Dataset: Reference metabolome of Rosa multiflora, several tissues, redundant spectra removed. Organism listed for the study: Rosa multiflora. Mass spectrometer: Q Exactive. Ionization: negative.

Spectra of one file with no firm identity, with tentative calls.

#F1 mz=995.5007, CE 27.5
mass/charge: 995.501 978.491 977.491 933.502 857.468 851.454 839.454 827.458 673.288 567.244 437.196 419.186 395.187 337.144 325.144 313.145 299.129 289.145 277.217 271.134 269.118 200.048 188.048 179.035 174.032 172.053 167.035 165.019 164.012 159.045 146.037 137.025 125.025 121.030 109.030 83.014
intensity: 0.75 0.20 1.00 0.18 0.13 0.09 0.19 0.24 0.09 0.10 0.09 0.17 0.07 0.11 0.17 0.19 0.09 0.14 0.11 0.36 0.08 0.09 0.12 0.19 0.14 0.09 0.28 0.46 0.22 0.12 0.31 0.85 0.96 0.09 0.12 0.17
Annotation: Precursor loses H2O to 977.491. Small ions: 125.025 C6H5O3-, 109.030 C6H5O2-, 83.014 C4H3O2-.

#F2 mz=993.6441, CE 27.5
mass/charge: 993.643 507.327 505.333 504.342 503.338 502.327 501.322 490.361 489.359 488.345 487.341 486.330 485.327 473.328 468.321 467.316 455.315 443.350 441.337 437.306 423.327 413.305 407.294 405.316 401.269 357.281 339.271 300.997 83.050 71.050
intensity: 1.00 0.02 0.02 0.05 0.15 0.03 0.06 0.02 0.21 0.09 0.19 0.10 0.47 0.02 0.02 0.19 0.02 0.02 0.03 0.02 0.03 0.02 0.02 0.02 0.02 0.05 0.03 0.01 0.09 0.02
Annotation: Likely the lipid PI 46:6 (C55H95O13P, [M-H]-).
Peak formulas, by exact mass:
  71.050 C4H7O-
  83.050 C5H7O-
  339.271 C24H35O-
  357.281 C24H37O2-
  413.305 C20H46O6P-
  423.327 C29H43O2-
  455.315 C22H48O7P-
  473.328 C29H45O5-
  487.341 C23H52O8P-
  489.359 C30H49O5-
  505.333 C33H45O4-
  993.643 precursor

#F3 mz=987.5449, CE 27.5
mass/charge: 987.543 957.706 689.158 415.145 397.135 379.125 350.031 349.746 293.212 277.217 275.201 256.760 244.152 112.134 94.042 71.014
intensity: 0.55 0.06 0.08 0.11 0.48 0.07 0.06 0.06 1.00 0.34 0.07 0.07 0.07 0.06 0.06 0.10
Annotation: Small ions: 94.042 C4H4N3-, 71.014 C3H3O2-.

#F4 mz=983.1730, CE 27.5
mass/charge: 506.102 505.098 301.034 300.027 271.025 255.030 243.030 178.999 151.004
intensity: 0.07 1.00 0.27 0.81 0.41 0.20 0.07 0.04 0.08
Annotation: Best ion formula, uncertain: C44H39O26-.
Peak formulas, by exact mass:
  243.030 C13H7O5-
  300.027 C15H8O7-•
  505.098 C23H21O13-

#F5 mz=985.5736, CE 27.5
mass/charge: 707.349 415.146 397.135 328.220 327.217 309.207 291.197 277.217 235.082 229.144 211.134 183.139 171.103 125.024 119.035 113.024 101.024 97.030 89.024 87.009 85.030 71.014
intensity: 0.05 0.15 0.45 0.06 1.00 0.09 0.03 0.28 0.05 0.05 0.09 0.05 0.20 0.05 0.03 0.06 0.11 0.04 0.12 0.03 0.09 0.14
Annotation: Small ions: 171.103 C9H15O3-, 113.024 C5H5O3-, 101.024 C4H5O3-, 89.024 C3H5O3-, 85.030 C4H5O2-, 71.014 C3H3O2-.

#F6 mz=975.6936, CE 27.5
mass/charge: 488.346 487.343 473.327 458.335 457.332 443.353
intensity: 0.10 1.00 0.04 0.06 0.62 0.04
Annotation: Best ion formula, uncertain: C60H95O10-.
Peak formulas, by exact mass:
  443.353 C29H47O3-
  457.332 C29H45O4-
  487.343 C30H47O5-

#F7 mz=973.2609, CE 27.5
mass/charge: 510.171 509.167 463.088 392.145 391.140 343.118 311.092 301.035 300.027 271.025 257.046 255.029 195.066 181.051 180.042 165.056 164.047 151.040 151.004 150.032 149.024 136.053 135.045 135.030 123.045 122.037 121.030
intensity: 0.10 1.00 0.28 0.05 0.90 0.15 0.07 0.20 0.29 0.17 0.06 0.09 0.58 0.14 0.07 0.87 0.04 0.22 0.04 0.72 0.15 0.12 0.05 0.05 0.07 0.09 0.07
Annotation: Small ions: 149.024 C8H5O3-, 123.045 C7H7O2-.

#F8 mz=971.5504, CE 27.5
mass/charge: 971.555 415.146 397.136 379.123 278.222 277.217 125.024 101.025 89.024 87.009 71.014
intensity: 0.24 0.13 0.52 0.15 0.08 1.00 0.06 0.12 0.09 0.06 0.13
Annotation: Small ions: 125.024 C6H5O3-, 101.025 C4H5O3-, 89.024 C3H5O3-, 87.009 C3H3O3-, 71.014 C3H3O2-.

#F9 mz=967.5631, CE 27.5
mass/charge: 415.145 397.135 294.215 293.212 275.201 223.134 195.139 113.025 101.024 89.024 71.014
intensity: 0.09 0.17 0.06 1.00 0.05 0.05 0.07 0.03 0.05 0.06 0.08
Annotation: Small ions: 101.024 C4H5O3-, 89.024 C3H5O3-, 71.014 C3H3O2-.

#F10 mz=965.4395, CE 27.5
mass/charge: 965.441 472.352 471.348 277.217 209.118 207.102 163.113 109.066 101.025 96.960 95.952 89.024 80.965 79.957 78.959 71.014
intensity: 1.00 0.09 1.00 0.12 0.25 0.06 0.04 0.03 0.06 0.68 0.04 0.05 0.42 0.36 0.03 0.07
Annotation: C45H73O20S-; most likely C45H74O20S as [M-H]-. No structure assigned.
Peak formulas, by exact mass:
  71.014 C3H3O2-
  80.965 HO3S-
  89.024 C3H5O3-
  96.960 HO4S-
  101.025 C4H5O3-
  207.102 C12H15O3-
  209.118 C12H17O3-
  277.217 C18H29O2-
  471.348 C30H47O4-
  965.441 precursor

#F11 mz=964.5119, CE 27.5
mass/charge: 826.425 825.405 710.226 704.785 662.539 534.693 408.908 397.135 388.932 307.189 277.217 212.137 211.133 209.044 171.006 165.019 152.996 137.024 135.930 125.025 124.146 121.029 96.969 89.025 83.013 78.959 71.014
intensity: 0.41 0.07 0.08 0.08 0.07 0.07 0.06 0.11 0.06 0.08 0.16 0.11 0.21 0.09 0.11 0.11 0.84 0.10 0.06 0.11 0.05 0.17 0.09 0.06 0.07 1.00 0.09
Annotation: Small ions: 125.025 C6H5O3-, 121.029 C7H5O2-, 89.025 C3H5O3-, 83.013 C4H3O2-, 71.014 C3H3O2-.

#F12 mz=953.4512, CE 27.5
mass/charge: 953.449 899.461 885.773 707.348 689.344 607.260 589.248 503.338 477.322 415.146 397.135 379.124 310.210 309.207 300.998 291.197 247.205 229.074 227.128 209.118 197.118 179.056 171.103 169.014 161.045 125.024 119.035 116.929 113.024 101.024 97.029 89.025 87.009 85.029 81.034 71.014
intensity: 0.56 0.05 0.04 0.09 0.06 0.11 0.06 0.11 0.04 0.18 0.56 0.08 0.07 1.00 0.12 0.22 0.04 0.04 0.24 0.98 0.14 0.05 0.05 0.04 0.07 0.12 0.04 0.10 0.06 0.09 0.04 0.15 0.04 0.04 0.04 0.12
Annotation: Best ion formula, uncertain: C45H74ClO19-.
Peak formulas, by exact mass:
  71.014 C3H3O2-
  81.034 C5H5O-
  85.029 C4H5O2-
  89.025 C3H5O3-
  101.024 C4H5O3-
  113.024 C5H5O3-
  125.024 C6H5O3-
  161.045 C6H9O5-
  169.014 C7H5O5-
  171.103 C9H15O3-
  179.056 C6H11O6-
  197.118 C11H17O3-
  209.118 C12H17O3-
  291.197 C18H27O3-
  300.998 C8H10ClO10-
  309.207 C18H29O4-
  379.124 C15H23O11-
  397.135 C15H25O12-
  477.322 C28H45O6-
  503.338 C30H47O6-
  607.260 C27H43O15-
  953.449 precursor

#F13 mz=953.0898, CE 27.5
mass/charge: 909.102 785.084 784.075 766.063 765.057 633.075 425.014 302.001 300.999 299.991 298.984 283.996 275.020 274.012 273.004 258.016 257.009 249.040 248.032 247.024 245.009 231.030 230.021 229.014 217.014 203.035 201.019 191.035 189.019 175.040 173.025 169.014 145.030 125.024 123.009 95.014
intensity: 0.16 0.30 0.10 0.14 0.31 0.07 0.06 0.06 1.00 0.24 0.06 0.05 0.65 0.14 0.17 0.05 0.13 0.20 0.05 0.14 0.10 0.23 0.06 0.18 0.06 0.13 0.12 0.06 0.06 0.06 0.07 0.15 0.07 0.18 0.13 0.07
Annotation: [M-H]- of C41H30O27; a weak lead is O=C(OC1C(O)OC2COC(=O)c3cc(O)c(O)c(O)c3-c3c(cc(O)c(O)c3O)C(=O)OC2C1OC(=O)c1cc(O)c(O)c(Oc2c(C(=O)O)cc(O)c(O)c2O)c1)c1cc(O)c(O)c(O)c1 or something close to it. Class: Tannins.
Peak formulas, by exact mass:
  95.014 C5H3O2-
  125.024 C6H5O3-
  145.030 C9H5O2-
  169.014 C7H5O5-
  175.040 C10H7O3-
  191.035 C10H7O4-
  203.035 C11H7O4-
  231.030 C12H7O5-
  247.024 C12H7O6-
  249.040 C12H9O6-
  275.020 C13H7O7-
  633.075 C27H21O18-
  765.057 C34H21O21- (loss of C7H8O6)
  785.084 C34H25O22- (loss of C7H4O5)
  909.102 C40H29O25- (loss of CO2)

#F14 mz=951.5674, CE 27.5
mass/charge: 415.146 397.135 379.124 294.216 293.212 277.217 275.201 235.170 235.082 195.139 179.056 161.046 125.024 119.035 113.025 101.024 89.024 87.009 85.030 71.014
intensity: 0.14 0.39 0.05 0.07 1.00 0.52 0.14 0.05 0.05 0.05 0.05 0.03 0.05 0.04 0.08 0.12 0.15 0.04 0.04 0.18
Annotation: Small ions: 125.024 C6H5O3-, 113.025 C5H5O3-, 101.024 C4H5O3-, 89.024 C3H5O3-, 71.014 C3H3O2-.

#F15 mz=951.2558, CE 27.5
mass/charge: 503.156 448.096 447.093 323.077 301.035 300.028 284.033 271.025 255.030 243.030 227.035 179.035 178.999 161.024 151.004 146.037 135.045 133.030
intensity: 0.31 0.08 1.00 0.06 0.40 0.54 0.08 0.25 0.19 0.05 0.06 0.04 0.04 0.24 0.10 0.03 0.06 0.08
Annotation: Best ion formula, uncertain: C46H47O22-.
Peak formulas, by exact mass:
  133.030 C8H5O2-
  135.045 C8H7O2-
  161.024 C9H5O3-
  179.035 C9H7O4-
  227.035 C13H7O4-
  243.030 C13H7O5-
  300.028 C15H8O7-•
  301.035 C15H9O7-
  323.077 C15H15O8-
  447.093 C21H19O11-
  503.156 C25H27O11-

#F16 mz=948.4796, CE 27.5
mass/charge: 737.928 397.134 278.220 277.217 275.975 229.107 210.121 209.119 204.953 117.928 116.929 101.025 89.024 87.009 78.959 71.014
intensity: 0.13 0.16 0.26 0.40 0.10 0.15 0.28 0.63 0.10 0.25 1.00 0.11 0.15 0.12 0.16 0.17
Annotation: Small ions: 101.025 C4H5O3-, 89.024 C3H5O3-, 87.009 C3H3O3-, 71.014 C3H3O2-.
